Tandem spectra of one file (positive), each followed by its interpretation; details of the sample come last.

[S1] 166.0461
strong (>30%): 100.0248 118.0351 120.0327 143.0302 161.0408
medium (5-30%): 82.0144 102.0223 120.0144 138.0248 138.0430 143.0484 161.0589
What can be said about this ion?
Probably not a sample metabolite as such: magnesium adduct ion, MgC5H8N3O2+. Observed at 24.5 min. CE 35.

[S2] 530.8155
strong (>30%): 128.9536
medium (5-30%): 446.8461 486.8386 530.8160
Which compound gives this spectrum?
Likely inorganic or metal-containing ion. Observed at 24.7 min. CE 35.

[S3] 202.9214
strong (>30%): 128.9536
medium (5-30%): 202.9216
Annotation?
Likely inorganic or metal-containing ion. A better scan would help confirm this. Observed at 24.6 min. CE 35.

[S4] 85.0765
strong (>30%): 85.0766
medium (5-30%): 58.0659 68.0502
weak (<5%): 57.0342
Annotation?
Ion C4H9N2+, likely [M+H]+ of C4H8N2; structure open. Observed at 24.4 min. CE 35.

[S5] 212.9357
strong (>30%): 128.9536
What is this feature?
Likely inorganic or metal-containing ion. Observed at 24.6 min. CE 35.

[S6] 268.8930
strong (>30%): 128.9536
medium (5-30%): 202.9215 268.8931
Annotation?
Likely inorganic or metal-containing ion. Observed at 24.6 min. CE 35.

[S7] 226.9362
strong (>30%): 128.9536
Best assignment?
Likely inorganic or metal-containing ion. A better scan would help confirm this. Observed at 24.7 min. CE 35.

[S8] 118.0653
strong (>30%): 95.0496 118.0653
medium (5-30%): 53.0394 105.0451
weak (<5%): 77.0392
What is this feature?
Assigned ions: 77.0392 C6H5+, 53.0394 C4H5+. Best ion formula, uncertain: C8H8N+. Observed at 24.5 min. CE 35.

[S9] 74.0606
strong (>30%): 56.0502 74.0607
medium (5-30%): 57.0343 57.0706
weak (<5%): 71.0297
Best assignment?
Best ion formula, uncertain: C3H8NO+. Observed at 24.4 min. CE 35.
Structure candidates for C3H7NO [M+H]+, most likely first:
2-aminoprop-2-en-1-ol, C=C(N)CO (15%)
N-Methylacetamide, CNC(C)=O (11%)
Propanamide, CCC(N)=O (9%)
3-aminoprop-2-en-1-ol, NC=CCO (8%)
Aminoacetone, CC(=O)CN (7%)
none of these (50%)

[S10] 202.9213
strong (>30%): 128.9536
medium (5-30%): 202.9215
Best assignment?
Likely inorganic or metal-containing ion. A better scan would help confirm this. Observed at 24.4 min. CE 35.

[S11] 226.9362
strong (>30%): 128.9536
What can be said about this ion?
Likely inorganic or metal-containing ion. A better scan would help confirm this. Observed at 24.5 min. CE 35.

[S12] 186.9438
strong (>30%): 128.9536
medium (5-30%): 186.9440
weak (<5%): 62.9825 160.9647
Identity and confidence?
Likely inorganic or metal-containing ion. Observed at 24.4 min. CE 35.

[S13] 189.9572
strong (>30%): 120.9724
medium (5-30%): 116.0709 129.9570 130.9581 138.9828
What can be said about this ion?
Likely inorganic or metal-containing ion. Observed at 24.5 min. CE 35.

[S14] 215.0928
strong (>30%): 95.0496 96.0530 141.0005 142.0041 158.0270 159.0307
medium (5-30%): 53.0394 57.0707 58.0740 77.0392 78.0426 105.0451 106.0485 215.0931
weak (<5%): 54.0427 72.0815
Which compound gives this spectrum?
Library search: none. Formula: undetermined. Precursor loses C4H8 to 159.0307. Small ions: 105.0451 C6H5N2+, 95.0496 C6H7O+, 77.0392 C6H5+. Observed at 24.6 min. CE 35.

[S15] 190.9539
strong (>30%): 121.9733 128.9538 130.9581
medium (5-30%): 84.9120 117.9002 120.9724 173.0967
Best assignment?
Likely inorganic or metal-containing ion. Observed at 24.5 min. CE 35.

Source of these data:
MS platform: Q Exactive
Preparation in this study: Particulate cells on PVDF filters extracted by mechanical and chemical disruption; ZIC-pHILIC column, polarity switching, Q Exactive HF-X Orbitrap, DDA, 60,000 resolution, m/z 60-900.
Run details: treatment: 13C7,15N-labelled homarine; time: 12 hours; setting: Puget Sound seawater, 8 m depth, summer; dose: 90 nM; material: marine particulate matter on filter; latitude and longitude as deposited: 48.15 N, 123.01 W; method: HILIC positive mode DDA
Dataset: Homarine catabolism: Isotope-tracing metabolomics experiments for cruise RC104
